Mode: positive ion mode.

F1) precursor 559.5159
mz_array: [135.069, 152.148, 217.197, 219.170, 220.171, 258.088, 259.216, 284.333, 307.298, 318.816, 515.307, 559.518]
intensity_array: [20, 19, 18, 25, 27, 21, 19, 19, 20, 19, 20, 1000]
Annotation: The ion is C34H68N2NaO2+. Another ion of the same compound would help confirm this. Retention 10.4 min.

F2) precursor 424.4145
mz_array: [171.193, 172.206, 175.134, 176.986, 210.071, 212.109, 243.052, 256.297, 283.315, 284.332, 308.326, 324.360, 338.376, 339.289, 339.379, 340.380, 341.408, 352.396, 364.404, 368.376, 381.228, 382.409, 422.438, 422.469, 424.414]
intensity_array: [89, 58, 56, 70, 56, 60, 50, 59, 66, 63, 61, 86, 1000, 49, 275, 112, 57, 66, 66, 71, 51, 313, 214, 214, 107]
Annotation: Best ion formula, uncertain: C27H54NO2+. Retention 10.5 min.

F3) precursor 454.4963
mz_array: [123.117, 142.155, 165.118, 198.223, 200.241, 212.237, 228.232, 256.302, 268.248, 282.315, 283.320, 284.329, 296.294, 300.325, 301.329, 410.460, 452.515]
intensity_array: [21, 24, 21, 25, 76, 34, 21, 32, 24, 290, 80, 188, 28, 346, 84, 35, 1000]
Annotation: Best ion formula, uncertain: C30H64NO+. A better scan would help confirm this. Retention 10.6 min.

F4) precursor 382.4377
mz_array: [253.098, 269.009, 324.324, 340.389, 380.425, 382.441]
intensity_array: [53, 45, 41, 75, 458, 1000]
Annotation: Best ion formula, uncertain: C26H56N+. Retention 10.6 min.

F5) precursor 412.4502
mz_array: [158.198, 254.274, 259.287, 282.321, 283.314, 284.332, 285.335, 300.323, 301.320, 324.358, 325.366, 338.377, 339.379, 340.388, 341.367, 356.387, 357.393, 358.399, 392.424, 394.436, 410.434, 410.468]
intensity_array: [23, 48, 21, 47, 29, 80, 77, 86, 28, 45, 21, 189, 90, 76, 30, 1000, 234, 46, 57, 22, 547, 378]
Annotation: Best ion formula, uncertain: C27H58NO+. A better scan would help confirm this. Retention 10.7 min.

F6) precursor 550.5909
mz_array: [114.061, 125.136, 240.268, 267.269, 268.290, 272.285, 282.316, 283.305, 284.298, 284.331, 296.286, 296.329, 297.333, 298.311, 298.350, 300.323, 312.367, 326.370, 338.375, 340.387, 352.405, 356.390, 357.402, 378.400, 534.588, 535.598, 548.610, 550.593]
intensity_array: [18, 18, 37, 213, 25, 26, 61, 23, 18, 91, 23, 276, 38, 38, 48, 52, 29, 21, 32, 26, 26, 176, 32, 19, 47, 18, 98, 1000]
label: [null, null, "C16H34N+", "C18H35O+", null, null, "C19H40N+", null, "C18H38NO+", "C19H42N+", null, null, null, "C19H40NO+", "C20H44N+", null, null, null, null, null, null, "C23H50NO+", null, null, null, null, null, "C37H76NO+ precursor"]
Annotation: Best ion formula, uncertain: C37H76NO+. A better scan would help confirm this. Retention 10.8 min.

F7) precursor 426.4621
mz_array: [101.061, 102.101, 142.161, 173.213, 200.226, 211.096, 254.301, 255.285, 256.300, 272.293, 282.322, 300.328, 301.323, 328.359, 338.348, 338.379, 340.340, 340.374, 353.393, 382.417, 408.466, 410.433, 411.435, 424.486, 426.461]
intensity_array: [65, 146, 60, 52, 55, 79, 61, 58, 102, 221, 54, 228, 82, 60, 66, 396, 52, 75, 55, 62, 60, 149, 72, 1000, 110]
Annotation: Small ions: 142.161 C9H20N+, 101.061 C5H9O2+. Retention 10.9 min.

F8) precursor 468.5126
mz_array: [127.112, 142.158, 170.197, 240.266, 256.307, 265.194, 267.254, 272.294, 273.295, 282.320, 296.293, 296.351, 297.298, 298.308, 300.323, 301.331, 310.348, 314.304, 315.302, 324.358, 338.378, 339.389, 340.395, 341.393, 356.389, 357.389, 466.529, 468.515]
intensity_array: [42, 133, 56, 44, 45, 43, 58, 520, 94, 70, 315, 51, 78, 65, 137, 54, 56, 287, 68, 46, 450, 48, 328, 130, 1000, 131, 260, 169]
label: ["C8H15O+", null, null, null, null, null, null, "C17H38NO+", null, null, null, null, null, null, null, null, "C21H44N+", null, null, null, "C23H48N+", null, "C23H50N+", null, "C23H50NO+", null, null, "C31H66NO+ precursor"]
Annotation: The ion is C31H66NO+. Class: Organonitrogen compounds. A better scan would help confirm this. Retention 11.0 min.

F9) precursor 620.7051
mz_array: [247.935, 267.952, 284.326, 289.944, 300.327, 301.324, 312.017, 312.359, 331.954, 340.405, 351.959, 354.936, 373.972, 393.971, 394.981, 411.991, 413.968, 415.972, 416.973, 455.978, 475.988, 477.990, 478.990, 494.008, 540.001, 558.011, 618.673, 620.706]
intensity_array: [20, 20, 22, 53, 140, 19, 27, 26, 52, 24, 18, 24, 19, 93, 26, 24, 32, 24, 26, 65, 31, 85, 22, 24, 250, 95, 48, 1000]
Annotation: Likely inorganic or metal-containing ion. A better scan would help confirm this. Retention 11.0 min.

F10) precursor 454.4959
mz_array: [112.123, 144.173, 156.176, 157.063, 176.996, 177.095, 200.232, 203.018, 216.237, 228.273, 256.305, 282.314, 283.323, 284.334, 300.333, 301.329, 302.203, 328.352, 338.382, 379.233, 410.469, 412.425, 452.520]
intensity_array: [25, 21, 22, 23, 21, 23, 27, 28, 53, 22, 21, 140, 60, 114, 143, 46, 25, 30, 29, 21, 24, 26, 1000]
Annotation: Best ion formula, uncertain: C30H64NO+. A better scan would help confirm this. Much of the strong signal is not assigned to this ion. Retention 11.1 min.

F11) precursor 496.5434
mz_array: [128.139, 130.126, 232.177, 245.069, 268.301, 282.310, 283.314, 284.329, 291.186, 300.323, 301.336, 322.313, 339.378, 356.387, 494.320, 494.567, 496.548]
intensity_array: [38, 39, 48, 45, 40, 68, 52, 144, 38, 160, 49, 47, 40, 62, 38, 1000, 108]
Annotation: Best ion formula, uncertain: C33H70NO+. A better scan would help confirm this. Much of the strong signal is not assigned to this ion. Retention 11.2 min.

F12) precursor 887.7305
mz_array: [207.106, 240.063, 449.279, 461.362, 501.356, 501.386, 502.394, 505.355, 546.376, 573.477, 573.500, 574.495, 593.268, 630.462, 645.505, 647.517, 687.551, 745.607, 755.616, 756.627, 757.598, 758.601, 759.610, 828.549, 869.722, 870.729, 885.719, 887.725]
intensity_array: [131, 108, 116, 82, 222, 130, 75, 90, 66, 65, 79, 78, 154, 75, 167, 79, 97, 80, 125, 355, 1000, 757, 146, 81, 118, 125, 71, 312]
label: [null, "C11H12O6+•", null, "C29H49O4+", "C31H49O5+", null, null, "C30H49O6+", null, "C33H65O7+", null, null, null, null, null, null, null, "C46H81O7+", null, "C48H84O6+•", "C47H81O7+", null, null, null, "C55H97O7+ (H2O lost)", "C55H98O7+•", null, null]
Annotation: Best ion formula, uncertain: C55H99O8+. Retention 11.2 min.

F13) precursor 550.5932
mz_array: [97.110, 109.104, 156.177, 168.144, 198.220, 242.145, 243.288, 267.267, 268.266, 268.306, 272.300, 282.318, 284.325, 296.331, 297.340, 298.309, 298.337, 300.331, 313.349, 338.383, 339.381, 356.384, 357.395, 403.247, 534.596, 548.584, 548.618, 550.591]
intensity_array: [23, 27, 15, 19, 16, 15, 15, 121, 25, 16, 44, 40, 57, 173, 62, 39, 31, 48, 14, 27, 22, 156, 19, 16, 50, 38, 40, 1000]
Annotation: Best ion formula, uncertain: C37H76NO+. A better scan would help confirm this. Retention 11.3 min.

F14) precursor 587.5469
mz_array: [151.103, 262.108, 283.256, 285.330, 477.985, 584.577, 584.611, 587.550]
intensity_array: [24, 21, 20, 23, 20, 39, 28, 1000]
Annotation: The ion is C36H72N2NaO2+. Another ion of the same compound would help confirm this. Retention 11.5 min.

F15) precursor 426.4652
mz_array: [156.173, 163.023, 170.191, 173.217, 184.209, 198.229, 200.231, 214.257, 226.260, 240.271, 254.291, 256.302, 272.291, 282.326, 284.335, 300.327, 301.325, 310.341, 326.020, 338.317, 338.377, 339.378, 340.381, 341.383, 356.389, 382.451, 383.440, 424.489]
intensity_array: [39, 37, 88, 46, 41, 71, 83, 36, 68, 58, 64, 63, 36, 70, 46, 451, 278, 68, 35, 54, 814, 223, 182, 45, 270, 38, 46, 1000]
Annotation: Best ion formula, uncertain: C28H60NO+. A better scan would help confirm this. Retention 11.6 min.

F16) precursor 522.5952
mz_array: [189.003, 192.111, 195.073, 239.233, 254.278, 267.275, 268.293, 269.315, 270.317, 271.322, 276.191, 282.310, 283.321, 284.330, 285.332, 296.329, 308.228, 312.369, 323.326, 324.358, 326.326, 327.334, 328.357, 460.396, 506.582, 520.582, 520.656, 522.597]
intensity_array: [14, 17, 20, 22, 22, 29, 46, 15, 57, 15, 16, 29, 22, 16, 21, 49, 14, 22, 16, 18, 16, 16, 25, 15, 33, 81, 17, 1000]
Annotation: The ion is C36H76N+. Retention 11.7 min.

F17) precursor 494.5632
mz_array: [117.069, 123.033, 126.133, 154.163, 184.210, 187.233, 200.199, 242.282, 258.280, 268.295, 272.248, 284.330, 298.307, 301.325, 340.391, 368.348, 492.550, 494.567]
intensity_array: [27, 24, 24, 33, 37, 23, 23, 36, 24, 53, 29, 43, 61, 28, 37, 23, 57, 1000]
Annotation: Best ion formula, uncertain: C34H72N+. A better scan would help confirm this. Retention 11.7 min.

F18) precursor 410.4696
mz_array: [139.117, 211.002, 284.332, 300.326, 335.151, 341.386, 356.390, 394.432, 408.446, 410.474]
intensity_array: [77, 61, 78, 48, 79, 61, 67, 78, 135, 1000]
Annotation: The ion is C28H60N+. A better scan would help confirm this. Retention 11.9 min.

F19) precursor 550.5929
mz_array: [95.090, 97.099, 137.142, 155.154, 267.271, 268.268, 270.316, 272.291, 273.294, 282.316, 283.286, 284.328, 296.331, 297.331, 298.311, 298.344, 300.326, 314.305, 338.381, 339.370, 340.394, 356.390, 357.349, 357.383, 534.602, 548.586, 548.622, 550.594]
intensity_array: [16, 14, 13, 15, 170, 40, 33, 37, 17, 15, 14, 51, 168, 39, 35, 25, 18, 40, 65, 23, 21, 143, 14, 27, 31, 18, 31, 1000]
label: [null, null, null, null, "C18H35O+", null, "C18H40N+", null, null, "C19H40N+", null, null, "C20H42N+", null, "C19H40NO+", null, "C19H42NO+", null, "C23H48N+", null, "C23H50N+", "C23H50NO+", null, null, null, null, null, "C37H76NO+ precursor"]
Annotation: Best ion formula, uncertain: C37H76NO+. A better scan would help confirm this. Retention 11.9 min.

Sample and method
Organism: Trachymyrmex septentrionalis fungus garden with Trichoderma
MS platform: impact
Preparation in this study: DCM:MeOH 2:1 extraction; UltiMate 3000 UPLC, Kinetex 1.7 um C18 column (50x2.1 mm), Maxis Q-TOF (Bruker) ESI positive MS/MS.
Extract: dichloromethane-methanol 2:1
Material: fungus garden
Project: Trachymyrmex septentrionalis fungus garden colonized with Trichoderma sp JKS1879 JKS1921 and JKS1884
